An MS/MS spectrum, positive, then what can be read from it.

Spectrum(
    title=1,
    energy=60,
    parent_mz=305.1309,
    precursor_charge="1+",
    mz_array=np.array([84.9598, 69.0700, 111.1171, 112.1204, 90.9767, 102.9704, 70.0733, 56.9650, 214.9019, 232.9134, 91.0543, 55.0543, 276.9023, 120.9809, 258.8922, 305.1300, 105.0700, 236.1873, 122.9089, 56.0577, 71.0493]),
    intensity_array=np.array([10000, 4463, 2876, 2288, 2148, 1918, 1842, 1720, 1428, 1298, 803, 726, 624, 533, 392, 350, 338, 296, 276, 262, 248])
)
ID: Ion formula probably C12H27NaO3PS+. This ion alone may not settle the call. Some main peaks are unassigned, so the spectrum may be mixed. Eluted at 9.8 min.

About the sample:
Instrument: Thermo Q Exactive Orbitrap
Preparation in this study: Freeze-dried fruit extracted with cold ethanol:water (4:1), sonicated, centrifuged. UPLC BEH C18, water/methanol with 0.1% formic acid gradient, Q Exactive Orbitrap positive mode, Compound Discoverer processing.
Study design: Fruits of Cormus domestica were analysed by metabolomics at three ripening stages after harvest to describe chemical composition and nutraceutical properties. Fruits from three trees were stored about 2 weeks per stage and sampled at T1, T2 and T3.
Run type: standard
Material: cytokinin standard mix
Method: positive mode, data-dependent top5 MS2
Sample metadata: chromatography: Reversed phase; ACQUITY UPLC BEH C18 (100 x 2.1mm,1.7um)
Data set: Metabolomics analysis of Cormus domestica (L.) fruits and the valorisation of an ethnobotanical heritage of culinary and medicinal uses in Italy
